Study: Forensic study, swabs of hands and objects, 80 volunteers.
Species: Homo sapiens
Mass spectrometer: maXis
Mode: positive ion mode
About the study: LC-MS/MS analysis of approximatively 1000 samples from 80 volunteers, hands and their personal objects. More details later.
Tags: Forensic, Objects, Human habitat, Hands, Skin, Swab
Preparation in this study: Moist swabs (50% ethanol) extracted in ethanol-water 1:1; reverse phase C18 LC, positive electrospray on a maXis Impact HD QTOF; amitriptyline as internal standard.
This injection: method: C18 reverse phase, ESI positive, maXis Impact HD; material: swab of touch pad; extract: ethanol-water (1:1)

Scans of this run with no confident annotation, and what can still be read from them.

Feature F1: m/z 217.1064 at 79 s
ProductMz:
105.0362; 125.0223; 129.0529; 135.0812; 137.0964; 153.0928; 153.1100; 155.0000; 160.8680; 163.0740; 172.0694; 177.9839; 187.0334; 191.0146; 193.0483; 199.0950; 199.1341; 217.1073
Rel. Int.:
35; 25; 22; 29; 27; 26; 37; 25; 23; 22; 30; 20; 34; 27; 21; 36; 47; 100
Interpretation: Best ion formula, uncertain: C10H17O5+. The call may need more than this one scan. Some main peaks are unassigned, so the spectrum may be mixed.

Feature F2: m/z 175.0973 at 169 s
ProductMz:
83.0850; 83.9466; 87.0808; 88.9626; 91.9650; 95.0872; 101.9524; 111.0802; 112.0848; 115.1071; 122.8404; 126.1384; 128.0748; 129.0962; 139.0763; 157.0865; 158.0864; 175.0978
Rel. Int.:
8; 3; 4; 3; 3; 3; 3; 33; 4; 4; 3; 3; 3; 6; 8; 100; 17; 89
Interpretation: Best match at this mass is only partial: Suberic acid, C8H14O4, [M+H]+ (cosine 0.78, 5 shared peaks). No confident formula. Losses from the precursor: H2O to 157.0865. Small ions: 83.0850 C6H11+.

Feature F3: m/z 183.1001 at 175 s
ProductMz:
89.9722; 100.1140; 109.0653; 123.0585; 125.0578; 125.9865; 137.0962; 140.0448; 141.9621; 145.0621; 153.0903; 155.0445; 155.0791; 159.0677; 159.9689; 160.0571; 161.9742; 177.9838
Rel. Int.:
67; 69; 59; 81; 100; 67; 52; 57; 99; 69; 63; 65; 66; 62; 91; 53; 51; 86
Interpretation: Best ion formula, uncertain: C10H15O3+.

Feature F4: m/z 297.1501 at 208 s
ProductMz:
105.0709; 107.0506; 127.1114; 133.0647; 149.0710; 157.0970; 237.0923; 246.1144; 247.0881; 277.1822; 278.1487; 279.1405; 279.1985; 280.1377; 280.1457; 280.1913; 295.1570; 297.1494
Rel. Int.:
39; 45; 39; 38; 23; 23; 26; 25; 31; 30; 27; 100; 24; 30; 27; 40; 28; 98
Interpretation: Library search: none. No confident formula. Losses from the precursor: H2O to 279.1405.

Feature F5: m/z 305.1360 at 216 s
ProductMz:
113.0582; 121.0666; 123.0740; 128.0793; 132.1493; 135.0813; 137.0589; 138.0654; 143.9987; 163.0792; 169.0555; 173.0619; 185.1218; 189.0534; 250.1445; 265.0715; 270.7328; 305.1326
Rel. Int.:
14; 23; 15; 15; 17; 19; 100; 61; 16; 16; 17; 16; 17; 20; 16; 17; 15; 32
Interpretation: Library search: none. No confident formula. Small ions: 132.1493 C6H18N3+.

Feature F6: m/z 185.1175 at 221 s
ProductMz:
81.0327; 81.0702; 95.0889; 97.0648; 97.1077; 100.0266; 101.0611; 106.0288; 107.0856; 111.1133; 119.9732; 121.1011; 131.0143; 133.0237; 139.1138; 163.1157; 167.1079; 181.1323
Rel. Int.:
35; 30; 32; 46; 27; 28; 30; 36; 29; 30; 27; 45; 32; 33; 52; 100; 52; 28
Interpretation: Best ion formula, uncertain: C10H17O3+. Some main peaks are unassigned, so the spectrum may be mixed.

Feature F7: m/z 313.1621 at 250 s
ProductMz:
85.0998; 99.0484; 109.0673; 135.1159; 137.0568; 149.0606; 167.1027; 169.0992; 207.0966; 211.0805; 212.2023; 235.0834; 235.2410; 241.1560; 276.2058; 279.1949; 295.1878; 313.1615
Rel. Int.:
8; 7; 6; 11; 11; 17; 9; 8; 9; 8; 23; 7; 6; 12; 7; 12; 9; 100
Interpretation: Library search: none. No confident formula. Small ions: 135.1159 C10H15+, 85.0998 C6H13+.

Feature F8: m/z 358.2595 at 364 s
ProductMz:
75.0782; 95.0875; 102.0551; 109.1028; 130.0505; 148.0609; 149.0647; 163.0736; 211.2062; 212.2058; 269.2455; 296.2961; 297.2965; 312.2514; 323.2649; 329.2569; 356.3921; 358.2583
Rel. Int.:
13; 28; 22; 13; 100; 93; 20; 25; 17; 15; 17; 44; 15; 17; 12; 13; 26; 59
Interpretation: [M+H]+ of C19H35NO5; probably 2-(tetradecanoylamino)pentanedioic acid, CCCCCCCCCCCCCC(=O)NC(CCC(=O)O)C(=O)O or a near isomer.

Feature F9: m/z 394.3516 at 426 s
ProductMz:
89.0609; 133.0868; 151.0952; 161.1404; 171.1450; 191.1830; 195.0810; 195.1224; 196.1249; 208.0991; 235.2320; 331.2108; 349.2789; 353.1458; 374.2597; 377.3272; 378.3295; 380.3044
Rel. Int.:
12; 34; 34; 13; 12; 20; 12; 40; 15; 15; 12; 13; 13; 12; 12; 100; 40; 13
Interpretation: Best ion formula, uncertain: C21H48NO5+. The call may need more than this one scan.

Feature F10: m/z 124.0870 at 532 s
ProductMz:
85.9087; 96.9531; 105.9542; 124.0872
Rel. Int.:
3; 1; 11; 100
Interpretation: Best ion formula, uncertain: C6H10N3+.
